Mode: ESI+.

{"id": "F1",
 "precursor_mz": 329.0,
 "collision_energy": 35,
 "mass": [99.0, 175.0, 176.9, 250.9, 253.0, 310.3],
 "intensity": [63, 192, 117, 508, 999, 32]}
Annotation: Likely inorganic or metal-containing ion. This scan alone may not settle the call. RT = 2186 s

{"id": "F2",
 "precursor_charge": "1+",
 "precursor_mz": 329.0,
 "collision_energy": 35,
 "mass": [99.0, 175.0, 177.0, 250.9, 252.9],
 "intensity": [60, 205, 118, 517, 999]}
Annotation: Likely inorganic or metal-containing ion. RT = 2179 s

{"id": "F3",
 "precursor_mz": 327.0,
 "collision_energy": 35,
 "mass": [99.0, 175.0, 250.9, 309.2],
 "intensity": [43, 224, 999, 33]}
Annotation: Likely inorganic or metal-containing ion. RT = 2183 s

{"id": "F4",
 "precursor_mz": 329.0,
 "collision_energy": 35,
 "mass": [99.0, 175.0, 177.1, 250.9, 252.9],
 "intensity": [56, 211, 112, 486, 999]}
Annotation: Likely inorganic or metal-containing ion. This scan alone may not settle the call. RT = 2181 s

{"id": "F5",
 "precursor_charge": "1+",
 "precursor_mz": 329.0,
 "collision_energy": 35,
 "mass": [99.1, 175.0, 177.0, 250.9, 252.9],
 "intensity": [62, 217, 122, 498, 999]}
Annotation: Likely inorganic or metal-containing ion. RT = 2173 s

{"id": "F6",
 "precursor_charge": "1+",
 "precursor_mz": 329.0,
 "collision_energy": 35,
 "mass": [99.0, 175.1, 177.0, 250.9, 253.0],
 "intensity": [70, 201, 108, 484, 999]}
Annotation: Likely inorganic or metal-containing ion. This scan alone may not settle the call. RT = 2177 s

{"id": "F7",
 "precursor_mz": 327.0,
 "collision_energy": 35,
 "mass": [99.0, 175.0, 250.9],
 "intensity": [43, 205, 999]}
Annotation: Likely inorganic or metal-containing ion. RT = 2174 s

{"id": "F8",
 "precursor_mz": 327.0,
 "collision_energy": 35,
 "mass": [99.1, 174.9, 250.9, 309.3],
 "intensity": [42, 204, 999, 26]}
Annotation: Likely inorganic or metal-containing ion. This scan alone may not settle the call. RT = 2181 s

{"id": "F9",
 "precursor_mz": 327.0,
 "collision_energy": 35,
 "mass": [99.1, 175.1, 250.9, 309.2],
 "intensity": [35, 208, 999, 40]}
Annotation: Likely inorganic or metal-containing ion. This scan alone may not settle the call. RT = 2184 s

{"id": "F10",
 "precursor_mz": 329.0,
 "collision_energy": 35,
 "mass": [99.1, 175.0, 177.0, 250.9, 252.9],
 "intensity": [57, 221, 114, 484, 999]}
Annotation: Likely inorganic or metal-containing ion. This scan alone may not settle the call. RT = 2174 s

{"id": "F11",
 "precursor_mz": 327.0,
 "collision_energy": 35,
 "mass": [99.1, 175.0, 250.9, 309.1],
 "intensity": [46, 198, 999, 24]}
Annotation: Likely inorganic or metal-containing ion. This scan alone may not settle the call. RT = 2171 s

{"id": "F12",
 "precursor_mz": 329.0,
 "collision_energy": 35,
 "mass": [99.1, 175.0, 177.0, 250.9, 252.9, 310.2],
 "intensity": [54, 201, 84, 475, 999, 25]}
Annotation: Likely inorganic or metal-containing ion. This scan alone may not settle the call. RT = 2183 s

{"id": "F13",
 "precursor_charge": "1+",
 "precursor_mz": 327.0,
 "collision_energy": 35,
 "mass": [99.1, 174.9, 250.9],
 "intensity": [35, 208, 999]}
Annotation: Likely inorganic or metal-containing ion. This scan alone may not settle the call. RT = 2177 s

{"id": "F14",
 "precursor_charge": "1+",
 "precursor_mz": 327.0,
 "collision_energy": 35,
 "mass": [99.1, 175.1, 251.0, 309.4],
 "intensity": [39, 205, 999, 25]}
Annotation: Likely inorganic or metal-containing ion. This scan alone may not settle the call. RT = 2179 s

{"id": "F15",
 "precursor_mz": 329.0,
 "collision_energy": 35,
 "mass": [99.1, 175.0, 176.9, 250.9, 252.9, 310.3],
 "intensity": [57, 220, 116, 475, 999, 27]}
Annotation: Likely inorganic or metal-containing ion. RT = 2185 s

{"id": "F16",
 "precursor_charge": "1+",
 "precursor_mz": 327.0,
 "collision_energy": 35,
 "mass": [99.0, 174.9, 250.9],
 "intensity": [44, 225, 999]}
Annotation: Likely inorganic or metal-containing ion. RT = 2173 s

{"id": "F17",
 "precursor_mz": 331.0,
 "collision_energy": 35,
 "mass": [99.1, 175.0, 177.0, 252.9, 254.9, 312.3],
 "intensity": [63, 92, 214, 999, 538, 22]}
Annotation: Likely inorganic or metal-containing ion. RT = 2176 s

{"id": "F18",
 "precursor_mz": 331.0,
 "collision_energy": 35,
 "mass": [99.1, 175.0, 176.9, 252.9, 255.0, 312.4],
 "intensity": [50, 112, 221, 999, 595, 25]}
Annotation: Likely inorganic or metal-containing ion. RT = 2175 s

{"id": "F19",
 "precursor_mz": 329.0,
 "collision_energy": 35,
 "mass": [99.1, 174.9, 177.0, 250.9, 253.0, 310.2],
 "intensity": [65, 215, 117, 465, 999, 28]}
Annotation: Likely inorganic or metal-containing ion. This scan alone may not settle the call. RT = 2171 s

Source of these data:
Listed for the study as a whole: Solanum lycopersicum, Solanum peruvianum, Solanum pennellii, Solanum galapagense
Mass spectrometer: LTQ-FT (Thermo Fisher Scientific)
This injection: organism: Solanum peruvianum; tissue: fruit; cultivar: LA0372
Data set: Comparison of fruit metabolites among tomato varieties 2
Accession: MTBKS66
